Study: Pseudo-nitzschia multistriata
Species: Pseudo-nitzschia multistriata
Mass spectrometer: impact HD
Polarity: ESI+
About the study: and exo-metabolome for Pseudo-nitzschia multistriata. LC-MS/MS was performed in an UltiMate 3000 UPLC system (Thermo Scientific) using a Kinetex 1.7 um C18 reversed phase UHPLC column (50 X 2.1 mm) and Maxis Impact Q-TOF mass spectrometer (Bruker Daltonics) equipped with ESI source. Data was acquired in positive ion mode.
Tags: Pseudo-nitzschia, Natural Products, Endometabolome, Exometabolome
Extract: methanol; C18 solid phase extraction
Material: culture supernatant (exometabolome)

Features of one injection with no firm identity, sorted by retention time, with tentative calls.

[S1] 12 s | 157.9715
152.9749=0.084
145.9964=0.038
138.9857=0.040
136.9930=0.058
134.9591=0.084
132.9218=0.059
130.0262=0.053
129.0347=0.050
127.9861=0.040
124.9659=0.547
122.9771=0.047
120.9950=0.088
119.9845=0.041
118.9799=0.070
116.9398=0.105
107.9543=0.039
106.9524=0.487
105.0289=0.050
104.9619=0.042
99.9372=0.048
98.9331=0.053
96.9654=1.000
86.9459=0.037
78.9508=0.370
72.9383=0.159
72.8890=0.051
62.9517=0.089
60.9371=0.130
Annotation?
Likely inorganic or metal-containing ion.

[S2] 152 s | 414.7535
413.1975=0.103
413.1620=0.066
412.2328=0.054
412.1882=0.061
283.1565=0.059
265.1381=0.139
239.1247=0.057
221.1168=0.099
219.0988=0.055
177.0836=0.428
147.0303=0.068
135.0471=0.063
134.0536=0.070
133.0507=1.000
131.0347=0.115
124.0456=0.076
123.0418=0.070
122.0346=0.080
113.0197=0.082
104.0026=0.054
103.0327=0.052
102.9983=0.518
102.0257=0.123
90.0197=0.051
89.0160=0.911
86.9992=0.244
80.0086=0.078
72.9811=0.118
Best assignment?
By mass alone: 122.0346 C5H4N3O+.

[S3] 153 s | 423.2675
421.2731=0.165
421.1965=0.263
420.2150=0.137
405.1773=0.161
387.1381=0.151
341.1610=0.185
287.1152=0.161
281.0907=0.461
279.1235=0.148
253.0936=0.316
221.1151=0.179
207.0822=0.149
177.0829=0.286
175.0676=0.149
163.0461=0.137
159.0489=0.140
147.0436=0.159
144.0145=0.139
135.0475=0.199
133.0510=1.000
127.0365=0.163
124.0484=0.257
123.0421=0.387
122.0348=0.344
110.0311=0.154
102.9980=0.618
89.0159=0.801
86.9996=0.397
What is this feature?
By mass alone: 122.0348 C5H4N3O+.

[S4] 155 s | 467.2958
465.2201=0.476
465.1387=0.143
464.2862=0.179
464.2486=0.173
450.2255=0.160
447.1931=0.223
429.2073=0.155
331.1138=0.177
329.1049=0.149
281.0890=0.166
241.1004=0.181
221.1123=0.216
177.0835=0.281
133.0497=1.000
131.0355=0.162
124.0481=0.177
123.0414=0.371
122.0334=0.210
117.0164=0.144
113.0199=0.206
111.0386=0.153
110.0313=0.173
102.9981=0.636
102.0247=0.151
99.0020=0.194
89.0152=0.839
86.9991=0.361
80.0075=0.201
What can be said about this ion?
Not annotated.

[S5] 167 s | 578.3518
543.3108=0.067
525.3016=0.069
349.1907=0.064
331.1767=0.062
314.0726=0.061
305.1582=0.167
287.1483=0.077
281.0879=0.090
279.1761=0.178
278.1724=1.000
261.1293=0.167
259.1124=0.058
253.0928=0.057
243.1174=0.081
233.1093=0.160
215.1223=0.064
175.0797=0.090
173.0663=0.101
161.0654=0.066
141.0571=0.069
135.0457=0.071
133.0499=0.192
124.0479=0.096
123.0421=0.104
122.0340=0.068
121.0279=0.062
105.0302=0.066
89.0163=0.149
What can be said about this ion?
By mass alone: 121.0279 C7H5O2+.

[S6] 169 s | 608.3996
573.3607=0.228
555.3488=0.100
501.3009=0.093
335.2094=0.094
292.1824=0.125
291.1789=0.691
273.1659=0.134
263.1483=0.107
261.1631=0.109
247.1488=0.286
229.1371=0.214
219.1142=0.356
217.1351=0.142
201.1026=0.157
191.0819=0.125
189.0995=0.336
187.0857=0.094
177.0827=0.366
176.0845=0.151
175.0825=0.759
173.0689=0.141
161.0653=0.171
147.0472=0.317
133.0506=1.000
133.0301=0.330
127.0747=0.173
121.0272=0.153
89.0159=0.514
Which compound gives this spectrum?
Mass differences fit H2O + NH3 to 573.3607.

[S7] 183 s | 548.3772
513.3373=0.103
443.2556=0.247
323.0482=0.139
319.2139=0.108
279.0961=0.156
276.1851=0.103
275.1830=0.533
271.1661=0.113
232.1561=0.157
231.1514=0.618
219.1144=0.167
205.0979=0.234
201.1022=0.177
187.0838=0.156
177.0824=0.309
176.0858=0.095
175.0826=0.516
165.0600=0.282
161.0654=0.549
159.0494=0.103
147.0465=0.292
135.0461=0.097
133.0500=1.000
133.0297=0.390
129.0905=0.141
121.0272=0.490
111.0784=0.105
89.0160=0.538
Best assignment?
By mass alone: 129.0905 C7H13O2+.

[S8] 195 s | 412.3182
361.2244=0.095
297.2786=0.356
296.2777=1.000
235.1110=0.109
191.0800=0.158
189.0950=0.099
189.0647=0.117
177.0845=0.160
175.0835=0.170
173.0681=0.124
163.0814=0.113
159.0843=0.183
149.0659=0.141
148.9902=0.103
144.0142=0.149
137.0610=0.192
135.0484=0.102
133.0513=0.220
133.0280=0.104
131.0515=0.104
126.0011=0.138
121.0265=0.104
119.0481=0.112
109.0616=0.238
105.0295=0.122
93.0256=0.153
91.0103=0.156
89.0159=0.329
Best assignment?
Unknown.

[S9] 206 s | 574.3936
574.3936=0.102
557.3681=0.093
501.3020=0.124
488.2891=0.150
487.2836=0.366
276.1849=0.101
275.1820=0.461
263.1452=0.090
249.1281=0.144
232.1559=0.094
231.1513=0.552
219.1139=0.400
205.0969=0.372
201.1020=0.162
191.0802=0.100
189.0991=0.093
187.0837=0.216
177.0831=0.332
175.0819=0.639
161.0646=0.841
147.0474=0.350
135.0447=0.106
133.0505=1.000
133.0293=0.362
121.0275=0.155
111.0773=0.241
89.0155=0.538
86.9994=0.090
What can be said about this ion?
Unassigned.

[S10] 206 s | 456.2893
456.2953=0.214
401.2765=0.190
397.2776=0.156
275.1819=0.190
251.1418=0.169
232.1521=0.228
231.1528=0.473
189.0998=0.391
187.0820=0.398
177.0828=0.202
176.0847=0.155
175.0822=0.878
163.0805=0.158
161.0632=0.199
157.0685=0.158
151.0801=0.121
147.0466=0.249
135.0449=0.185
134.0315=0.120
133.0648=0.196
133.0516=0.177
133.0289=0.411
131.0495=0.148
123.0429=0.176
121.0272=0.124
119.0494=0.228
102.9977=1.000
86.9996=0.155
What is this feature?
No confident match or formula.

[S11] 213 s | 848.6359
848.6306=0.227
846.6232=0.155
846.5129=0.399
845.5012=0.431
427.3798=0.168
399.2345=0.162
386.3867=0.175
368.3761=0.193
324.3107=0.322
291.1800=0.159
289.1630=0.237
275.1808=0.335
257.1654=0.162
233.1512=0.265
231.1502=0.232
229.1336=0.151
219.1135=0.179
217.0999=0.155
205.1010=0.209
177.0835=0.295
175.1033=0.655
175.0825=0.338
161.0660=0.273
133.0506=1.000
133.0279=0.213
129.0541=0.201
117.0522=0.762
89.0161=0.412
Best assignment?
Not annotated.

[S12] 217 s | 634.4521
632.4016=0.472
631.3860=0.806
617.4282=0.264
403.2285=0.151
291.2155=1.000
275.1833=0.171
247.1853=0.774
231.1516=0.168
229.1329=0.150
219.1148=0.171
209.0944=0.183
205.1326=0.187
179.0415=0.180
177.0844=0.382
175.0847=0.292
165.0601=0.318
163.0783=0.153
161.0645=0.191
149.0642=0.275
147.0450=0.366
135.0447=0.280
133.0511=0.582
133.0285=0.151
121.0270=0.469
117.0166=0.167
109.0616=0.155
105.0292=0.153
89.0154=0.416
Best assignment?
Unassigned.

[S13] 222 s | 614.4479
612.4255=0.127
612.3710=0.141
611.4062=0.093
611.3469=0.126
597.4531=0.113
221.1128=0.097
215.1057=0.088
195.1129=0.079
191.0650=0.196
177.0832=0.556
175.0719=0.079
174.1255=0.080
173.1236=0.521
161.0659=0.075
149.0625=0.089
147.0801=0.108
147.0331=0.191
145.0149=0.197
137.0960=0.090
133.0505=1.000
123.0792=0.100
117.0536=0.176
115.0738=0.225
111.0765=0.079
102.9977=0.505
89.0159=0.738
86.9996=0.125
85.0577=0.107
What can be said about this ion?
By mass alone: 147.0801 C10H11O+, 137.0960 C9H13O+.

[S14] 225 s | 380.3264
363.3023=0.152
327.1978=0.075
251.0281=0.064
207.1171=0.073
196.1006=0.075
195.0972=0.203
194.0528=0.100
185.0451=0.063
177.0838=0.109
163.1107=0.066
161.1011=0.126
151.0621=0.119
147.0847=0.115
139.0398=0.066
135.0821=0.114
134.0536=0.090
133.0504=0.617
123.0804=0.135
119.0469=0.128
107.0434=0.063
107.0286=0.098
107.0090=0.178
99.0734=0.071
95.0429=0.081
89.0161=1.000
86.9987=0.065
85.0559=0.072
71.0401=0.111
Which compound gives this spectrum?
By mass alone: 123.0804 C8H11O+.

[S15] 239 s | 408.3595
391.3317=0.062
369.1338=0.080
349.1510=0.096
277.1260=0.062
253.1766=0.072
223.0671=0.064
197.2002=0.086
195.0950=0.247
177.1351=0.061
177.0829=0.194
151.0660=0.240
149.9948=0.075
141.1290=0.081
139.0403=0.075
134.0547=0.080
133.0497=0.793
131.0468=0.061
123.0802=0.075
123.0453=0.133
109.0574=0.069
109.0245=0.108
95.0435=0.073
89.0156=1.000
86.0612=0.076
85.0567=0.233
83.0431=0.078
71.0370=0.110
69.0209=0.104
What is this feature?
By mass alone: 123.0802 C8H11O+.
